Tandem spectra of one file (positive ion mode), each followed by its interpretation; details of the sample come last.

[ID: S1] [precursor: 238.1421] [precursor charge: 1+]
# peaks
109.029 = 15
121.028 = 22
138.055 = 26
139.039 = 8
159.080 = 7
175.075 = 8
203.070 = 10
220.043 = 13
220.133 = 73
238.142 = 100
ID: Ion formula C11H21NNaO3+; adduct and structure open. This ion alone may not settle the call. Observed at 2.8 min.

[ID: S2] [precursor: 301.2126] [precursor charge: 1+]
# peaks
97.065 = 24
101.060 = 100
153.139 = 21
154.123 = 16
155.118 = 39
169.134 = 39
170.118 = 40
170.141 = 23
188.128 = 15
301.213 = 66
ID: Small ions: 153.139 C9H17N2+. Tentative formulas, best first: C15H29N2O4+ (score 0.33, explains 87%). Observed at 2.7 min.

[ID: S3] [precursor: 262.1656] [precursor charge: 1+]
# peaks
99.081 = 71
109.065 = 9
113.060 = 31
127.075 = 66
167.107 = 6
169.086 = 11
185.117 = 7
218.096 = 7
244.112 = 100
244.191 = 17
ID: Ion C12H24NO5+, likely [M+NH4]+ of C12H20O5; structure open. Confidence 0.83. Observed at 2.7 min.
Annotated peaks: m/z 185.117 C10H17O3+; m/z 169.086 C9H13O3+; m/z 167.107 C10H15O2+; m/z 127.075 C7H11O2+; m/z 113.060 C6H9O2+; m/z 109.065 C7H9O+; m/z 99.081 C6H11O+

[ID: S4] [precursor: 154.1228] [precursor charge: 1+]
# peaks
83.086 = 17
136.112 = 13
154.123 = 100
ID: Ion C9H16NO+, likely [M+H]+ of C9H15NO; structure open. Confidence 0.92. Observed at 2.6 min.
Annotated peaks: m/z 154.123 precursor; m/z 136.112 C9H14N+; m/z 83.086 C6H11+

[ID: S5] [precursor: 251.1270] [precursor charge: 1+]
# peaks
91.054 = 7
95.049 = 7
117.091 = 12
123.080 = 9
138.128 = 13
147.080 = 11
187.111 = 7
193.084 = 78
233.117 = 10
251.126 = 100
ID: Mass differences fit H2O to 233.117. Small ions: 95.049 C6H7O+, 91.054 C7H7+. Observed at 2.5 min.

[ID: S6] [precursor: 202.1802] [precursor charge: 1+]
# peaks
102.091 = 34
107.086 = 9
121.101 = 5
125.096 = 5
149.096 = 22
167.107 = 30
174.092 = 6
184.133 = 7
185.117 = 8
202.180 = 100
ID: [M+H]+ of C11H23NO2; best candidate, uncertain: 4-Hydroxy-1-(2-hydroxyethyl)-2,2,6,6-tetramethylpiperidine, CC1(C)CC(O)CC(C)(C)N1CCO. Observed at 2.5 min.

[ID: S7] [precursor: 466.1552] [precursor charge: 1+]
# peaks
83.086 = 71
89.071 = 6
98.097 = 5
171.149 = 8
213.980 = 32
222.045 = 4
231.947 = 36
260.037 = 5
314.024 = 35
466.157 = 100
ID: Small ions: 98.097 C6H12N+, 89.071 C3H9N2O+, 83.086 C6H11+. Observed at 2.8 min.

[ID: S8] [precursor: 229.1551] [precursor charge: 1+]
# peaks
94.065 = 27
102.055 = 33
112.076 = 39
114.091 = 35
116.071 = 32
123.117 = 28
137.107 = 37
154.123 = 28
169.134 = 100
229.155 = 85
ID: Ion C11H21N2O3+, likely [M+H]+ of C11H20N2O3; structure open. Confidence 0.82. Observed at 2.8 min.
Annotated peaks: m/z 229.155 precursor; m/z 169.134 C9H17N2O+; m/z 154.123 C9H16NO+; m/z 137.107 C8H13N2+; m/z 123.117 C9H15+; m/z 116.071 C5H10NO2+; m/z 114.091 C6H12NO+; m/z 112.076 C6H10NO+; m/z 102.055 C4H8NO2+; m/z 94.065 C6H8N+

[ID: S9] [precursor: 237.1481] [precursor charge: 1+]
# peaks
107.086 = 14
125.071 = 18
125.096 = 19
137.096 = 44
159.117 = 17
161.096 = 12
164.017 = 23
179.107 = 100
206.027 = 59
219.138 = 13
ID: Ion C14H21O3+, likely [M+H]+ of C14H20O3; structure open. Confidence 0.83. Observed at 2.7 min.
Structure candidates for C14H20O3 [M+H]+, most likely first: CC(=O)C=C(C)C12OOC(C=C1C)CC2(C)C, p=22%; CC(=O)C=C(C)C12OC1(C)C1OC1CC2(C)C, p=7%; CC(=O)C=CC12OC1(C)C1(CCC2(C)C)CO1, p=5%; something else, p=66%
Annotated peaks: m/z 219.138 C14H19O2+; m/z 179.107 C11H15O2+; m/z 161.096 C11H13O+; m/z 159.117 C12H15+; m/z 137.096 C9H13O+; m/z 125.096 C8H13O+; m/z 107.086 C8H11+

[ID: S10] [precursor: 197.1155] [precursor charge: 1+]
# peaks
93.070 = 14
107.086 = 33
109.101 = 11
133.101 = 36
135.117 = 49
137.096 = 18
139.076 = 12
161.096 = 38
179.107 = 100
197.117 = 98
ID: Small ions: 135.117 C10H15+, 133.101 C10H13+, 109.101 C8H13+, 107.086 C8H11+, 93.070 C7H9+. Observed at 2.6 min.

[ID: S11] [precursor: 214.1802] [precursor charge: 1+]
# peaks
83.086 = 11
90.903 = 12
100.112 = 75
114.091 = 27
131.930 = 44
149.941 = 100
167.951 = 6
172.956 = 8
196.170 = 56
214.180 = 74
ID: Ion C12H24NO2+, likely [M+H]+ of C12H23NO2; structure open. Confidence 0.90. Observed at 2.8 min.
Structure candidates for C12H23NO2 [M+H]+, most likely first: N-cyclohexyl-6-hydroxyhexanamide, O=C(CCCCCO)NC1CCCCC1 (in silico), p=17%; something else, p=83%
Annotated peaks: m/z 214.180 precursor; m/z 196.170 C12H22NO+; m/z 114.091 C6H12NO+; m/z 100.112 C6H14N+; m/z 83.086 C6H11+

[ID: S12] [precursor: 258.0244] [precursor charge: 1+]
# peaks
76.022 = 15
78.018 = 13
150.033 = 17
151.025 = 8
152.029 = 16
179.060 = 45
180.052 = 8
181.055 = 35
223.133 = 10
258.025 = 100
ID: Unknown. Observed at 2.5 min.

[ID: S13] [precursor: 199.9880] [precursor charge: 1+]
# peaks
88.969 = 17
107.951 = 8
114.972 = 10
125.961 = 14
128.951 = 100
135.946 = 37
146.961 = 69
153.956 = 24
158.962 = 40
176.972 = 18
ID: Reads as inorganic or metal-containing ion. Confidence 0.80. Observed at 2.6 min.

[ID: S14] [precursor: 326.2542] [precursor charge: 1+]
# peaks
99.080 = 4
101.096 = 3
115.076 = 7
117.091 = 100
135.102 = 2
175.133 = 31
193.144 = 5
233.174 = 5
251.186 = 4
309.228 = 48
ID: [M+NH4]+ of C15H32O6; a weak lead is PPG (5), CC(O)COC(C)COC(C)COC(C)COC(C)CO or something close to it. Likely class: Organooxygen compounds. Confidence 0.57. Observed at 2.8 min.
Structure candidates for C15H32O6 [M+NH4]+, most likely first: PPG (5), CC(O)COC(C)COC(C)COC(C)COC(C)CO, p=33%; OCCCOCCCOCCCOCCCOCCCO, p=22%; CC(O)COCC(C)OCC(C)OCC(C)OCC(C)O (in silico), p=6%; CC(O)COC(C)COCC(C)OCC(C)OCC(C)O, p=4%; CC(O)COCC(C)OC(C)COCC(C)OC(C)CO, p=3%; something else, p=32%
Annotated peaks: m/z 309.228 C15H33O6+; m/z 233.174 C12H25O4+; m/z 193.144 C9H21O4+; m/z 175.133 C9H19O3+; m/z 117.091 C6H13O2+; m/z 115.076 C6H11O2+

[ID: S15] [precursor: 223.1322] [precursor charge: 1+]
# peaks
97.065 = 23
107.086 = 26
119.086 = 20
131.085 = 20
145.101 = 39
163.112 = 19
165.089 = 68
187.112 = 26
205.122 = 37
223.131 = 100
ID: Mass differences fit H2O to 205.122, 2 H2O to 187.112, C2H4O2 to 163.112. Small ions: 145.101 C11H13+, 131.085 C10H11+, 119.086 C9H11+, 107.086 C8H11+. Observed at 2.8 min.

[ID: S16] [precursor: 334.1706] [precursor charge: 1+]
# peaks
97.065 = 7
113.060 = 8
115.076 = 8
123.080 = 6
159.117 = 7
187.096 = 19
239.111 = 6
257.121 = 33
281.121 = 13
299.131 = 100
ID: Small ions: 115.076 C6H11O2+, 97.065 C6H9O+. Observed at 2.6 min.

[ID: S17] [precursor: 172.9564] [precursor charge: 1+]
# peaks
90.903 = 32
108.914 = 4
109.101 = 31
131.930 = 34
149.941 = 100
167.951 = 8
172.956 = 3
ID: Reads as inorganic or metal-containing ion. Confidence 0.80. Observed at 2.7 min.

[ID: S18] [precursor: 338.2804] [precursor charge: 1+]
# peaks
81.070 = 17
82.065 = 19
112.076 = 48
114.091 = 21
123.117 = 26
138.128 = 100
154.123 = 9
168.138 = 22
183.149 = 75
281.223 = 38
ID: Ion C19H36N3O2+, likely [M+H]+ of C19H35N3O2; structure open. Confidence 0.85. Observed at 2.8 min.
Annotated peaks: m/z 281.223 C16H29N2O2+; m/z 183.149 C10H19N2O+; m/z 168.138 C10H18NO+; m/z 154.123 C9H16NO+; m/z 138.128 C9H16N+; m/z 123.117 C9H15+; m/z 114.091 C6H12NO+; m/z 112.076 C6H10NO+; m/z 82.065 C5H8N+; m/z 81.070 C6H9+

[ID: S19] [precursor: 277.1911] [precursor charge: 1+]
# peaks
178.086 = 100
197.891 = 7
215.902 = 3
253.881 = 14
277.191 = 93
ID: Best ion formula, uncertain: C16H25N2O2+. Confidence 0.65. Observed at 2.6 min.
Annotated peaks: m/z 277.191 precursor; m/z 178.086 C10H12NO2+

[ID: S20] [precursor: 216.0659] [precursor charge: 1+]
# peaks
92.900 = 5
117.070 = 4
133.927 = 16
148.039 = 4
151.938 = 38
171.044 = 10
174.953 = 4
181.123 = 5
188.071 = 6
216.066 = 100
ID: Best ion formula, uncertain: C12H10NO3+. This spectrum alone may not be enough to confirm it. Observed at 2.7 min.

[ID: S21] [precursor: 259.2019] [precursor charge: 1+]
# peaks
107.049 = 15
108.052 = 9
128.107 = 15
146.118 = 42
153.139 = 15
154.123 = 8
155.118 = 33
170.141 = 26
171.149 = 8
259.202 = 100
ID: Best ion formula, uncertain: C13H27N2O3+. Confidence 0.58. Observed at 2.7 min.
Annotated peaks: m/z 259.202 precursor; m/z 171.149 C9H19N2O+; m/z 155.118 C8H15N2O+; m/z 154.123 C9H16NO+; m/z 153.139 C9H17N2+; m/z 146.118 C7H16NO2+; m/z 128.107 C7H14NO+; m/z 107.049 C7H7O+

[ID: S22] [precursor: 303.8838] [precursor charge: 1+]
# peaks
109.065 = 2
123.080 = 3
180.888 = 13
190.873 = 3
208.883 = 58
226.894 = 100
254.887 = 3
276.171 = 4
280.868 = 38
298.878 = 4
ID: Reads as inorganic or metal-containing ion. Confidence 0.80. Observed at 2.7 min.

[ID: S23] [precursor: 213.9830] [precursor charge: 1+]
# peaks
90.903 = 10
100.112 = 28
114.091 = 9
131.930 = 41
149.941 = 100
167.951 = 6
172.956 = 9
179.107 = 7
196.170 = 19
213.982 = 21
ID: Reads as inorganic or metal-containing ion. Confidence 0.80. Observed at 2.7 min.

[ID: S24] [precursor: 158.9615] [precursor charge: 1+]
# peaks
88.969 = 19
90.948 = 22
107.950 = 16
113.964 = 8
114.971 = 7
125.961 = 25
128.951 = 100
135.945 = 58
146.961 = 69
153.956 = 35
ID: Reads as inorganic or metal-containing ion. Confidence 0.80. Observed at 2.7 min.

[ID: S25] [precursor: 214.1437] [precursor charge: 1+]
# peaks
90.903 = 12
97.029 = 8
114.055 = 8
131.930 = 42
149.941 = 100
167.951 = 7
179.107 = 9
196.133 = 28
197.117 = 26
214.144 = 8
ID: Ion C11H20NO3+, likely [M+H]+ of C11H19NO3; structure open. Some main peaks are unassigned, so the spectrum may be mixed. Observed at 2.5 min.

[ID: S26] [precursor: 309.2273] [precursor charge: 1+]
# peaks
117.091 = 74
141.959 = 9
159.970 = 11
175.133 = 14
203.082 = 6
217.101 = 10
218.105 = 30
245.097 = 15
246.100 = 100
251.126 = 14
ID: Ion C15H33O6+, likely [M+H]+ of C15H32O6; structure open. Some main peaks are unassigned, so the spectrum may be mixed. Observed at 2.8 min.

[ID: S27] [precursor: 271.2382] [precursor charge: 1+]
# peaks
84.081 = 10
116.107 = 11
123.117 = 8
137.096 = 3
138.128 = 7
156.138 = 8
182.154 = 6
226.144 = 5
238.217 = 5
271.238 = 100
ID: Best ion formula, uncertain: C15H31N2O2+. This spectrum alone may not be enough to confirm it. Confidence 0.66. Observed at 2.6 min.
Structure candidates for C15H30N2O2 [M+H]+, most likely first: CCCCCCCC(=O)NCCCCCNC(C)=O (in silico), p=13%; something else, p=87%
Annotated peaks: m/z 271.238 precursor; m/z 182.154 C11H20NO+; m/z 156.138 C9H18NO+; m/z 138.128 C9H16N+; m/z 137.096 C9H13O+; m/z 123.117 C9H15+; m/z 116.107 C6H14NO+; m/z 84.081 C5H10N+

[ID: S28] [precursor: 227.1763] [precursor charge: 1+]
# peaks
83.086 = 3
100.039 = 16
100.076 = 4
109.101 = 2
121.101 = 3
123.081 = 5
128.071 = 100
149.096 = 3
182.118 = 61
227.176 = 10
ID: Ion C12H23N2O2+, likely [M+H]+ of C12H22N2O2; structure open. Confidence 0.83. Observed at 2.6 min.
Annotated peaks: m/z 227.176 precursor; m/z 182.118 C10H16NO2+; m/z 128.071 C6H10NO2+; m/z 100.076 C5H10NO+; m/z 100.039 C4H6NO2+

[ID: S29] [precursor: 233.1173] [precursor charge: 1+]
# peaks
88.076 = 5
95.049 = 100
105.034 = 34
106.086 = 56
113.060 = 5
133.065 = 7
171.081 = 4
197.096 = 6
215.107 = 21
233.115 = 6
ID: Ion C14H17O3+, likely [M+H]+ of C14H16O3; structure open. Likely class: Organooxygen compounds. Confidence 0.84. Observed at 2.6 min.
Annotated peaks: m/z 233.115 precursor; m/z 215.107 C14H15O2+; m/z 197.096 C14H13O+; m/z 171.081 C12H11O+; m/z 133.065 C9H9O+; m/z 113.060 C6H9O2+; m/z 105.034 C7H5O+; m/z 95.049 C6H7O+

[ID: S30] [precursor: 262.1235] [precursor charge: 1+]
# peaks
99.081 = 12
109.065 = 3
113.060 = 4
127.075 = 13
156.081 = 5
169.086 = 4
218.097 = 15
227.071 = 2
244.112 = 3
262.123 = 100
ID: Best ion formula, uncertain: C18H16NO+. A better scan would help confirm this. Observed at 2.6 min.

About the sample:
Species: Marinobacter
Mass spectrometer: Q Exactive
Study design: Small molecules were examined in the inhibitory zone of Marinobacter cultures. Cultures appear to be grown with and without 3 mM iron, with A and B series replicates, and compared by LC-MS/MS.
Preparation in this study: C18 reversed-phase UHPLC on a Thermo Q Exactive, positive polarity data-dependent MS/MS.
Treatment: iron 3 mM
Dataset: Bacterial inhibitory zone exp 20190118
Accession: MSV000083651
